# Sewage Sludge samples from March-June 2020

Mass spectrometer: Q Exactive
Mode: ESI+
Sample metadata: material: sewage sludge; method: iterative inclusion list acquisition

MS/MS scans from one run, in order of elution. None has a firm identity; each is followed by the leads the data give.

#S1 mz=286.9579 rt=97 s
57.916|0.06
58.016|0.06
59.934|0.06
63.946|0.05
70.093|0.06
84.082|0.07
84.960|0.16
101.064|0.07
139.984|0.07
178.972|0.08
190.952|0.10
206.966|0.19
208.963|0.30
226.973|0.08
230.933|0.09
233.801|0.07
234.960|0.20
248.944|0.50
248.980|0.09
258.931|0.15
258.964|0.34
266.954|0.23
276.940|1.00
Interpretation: Reads as inorganic or metal-containing ion.

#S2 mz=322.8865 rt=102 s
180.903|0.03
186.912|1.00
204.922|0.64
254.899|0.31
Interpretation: Reads as inorganic or metal-containing ion.

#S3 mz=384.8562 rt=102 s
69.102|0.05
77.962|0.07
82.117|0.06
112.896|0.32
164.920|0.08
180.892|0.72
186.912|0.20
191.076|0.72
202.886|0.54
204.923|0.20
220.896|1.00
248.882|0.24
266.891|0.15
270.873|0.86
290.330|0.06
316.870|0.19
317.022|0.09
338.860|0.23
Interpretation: Reads as inorganic or metal-containing ion.

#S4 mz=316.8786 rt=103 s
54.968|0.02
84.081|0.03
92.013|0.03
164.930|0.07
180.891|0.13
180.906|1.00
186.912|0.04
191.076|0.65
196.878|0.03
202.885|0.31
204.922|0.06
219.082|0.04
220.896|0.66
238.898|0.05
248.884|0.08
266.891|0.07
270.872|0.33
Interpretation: Reads as inorganic or metal-containing ion.

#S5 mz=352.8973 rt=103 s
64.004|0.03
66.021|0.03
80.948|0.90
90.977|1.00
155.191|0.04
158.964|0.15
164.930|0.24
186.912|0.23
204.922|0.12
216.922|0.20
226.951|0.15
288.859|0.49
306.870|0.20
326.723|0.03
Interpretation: Reads as inorganic or metal-containing ion.

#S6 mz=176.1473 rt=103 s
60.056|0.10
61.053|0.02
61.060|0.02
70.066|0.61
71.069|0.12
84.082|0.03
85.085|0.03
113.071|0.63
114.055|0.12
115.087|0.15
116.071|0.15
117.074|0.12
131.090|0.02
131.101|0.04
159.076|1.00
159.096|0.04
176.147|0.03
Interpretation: Ion formula C8H19N2O2+; adduct and structure open. Class: Carboxylic acids and derivatives. The selected precursor is its M+1 isotope peak.

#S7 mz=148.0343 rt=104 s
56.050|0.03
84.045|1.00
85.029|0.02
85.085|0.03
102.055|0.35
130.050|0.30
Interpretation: Formula: undetermined. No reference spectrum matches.

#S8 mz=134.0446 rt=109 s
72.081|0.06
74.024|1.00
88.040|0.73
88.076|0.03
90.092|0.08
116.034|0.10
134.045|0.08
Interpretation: [M+H]+ of C4H7NO4; probably Aspartic acid, NC(CC(=O)O)C(=O)O or a near isomer. Class: Carboxylic acids and derivatives.
Ranked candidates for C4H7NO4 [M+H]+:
Aspartic acid, NC(CC(=O)O)C(=O)O 0.48
other 0.52
Peaks:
134.045 C4H8NO4+ precursor
116.034 C4H6NO3+ (loss of H2O)
88.040 C3H6NO2+ (loss of CH2O2)
74.024 C2H4NO2+ (loss of C2H4O2)

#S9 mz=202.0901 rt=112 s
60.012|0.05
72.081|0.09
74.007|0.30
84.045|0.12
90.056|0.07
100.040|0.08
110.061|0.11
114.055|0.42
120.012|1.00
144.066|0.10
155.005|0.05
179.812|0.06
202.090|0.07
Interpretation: Small ions: 114.055 C5H8NO2+, 110.061 C6H8NO+, 100.040 C4H6NO2+, 90.056 C3H8NO2+, 84.045 C4H6NO+, 72.081 C4H10N+. Formula: undetermined. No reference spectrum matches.

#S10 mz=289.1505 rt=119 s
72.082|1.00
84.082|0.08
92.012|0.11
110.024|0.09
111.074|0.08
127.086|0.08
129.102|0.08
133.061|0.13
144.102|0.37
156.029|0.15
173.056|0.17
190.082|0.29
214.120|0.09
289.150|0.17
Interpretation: Small ions: 173.056 C6H9N2O4+, 144.102 C7H14NO2+, 129.102 C6H13N2O+, 127.086 C6H11N2O+, 110.024 C5H4NO2+. Formula: undetermined. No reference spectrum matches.

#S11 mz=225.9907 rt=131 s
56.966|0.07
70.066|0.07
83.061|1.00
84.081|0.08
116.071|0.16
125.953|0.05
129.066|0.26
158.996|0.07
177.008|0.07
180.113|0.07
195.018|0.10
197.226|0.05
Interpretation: Formula: undetermined. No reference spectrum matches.

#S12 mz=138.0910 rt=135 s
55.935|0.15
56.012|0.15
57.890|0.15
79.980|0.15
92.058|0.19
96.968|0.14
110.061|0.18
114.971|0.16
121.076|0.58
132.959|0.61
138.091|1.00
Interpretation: C8H12NO+; most likely C8H11NO as [M+H]+. No structure assigned.

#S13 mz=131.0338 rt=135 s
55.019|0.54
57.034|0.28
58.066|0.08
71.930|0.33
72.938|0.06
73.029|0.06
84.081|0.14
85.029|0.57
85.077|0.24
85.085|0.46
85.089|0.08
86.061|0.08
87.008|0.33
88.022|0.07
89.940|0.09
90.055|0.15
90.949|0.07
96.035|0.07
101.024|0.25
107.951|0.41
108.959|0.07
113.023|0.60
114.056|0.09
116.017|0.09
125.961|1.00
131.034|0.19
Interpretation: Neutral losses: H2O to 113.023, CH2O to 101.024, CH2O2 to 85.029, C2H2O3 to 57.034. Small ions: 113.023 C5H5O3+, 101.024 C4H5O3+, 85.029 C4H5O2+. Formula: undetermined. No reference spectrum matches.

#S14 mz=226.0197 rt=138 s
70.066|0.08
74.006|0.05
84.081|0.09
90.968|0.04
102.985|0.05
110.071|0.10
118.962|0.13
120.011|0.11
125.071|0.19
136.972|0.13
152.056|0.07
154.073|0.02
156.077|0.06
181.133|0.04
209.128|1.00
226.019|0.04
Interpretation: Ion formula probably C6H12NO4S2+. The call may need more than this one scan. Much of the strong signal is not assigned to this ion.

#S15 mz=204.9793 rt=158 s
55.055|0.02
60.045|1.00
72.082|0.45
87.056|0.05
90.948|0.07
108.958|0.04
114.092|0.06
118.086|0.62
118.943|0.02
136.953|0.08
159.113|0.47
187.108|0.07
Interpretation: Formula: undetermined. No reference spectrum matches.
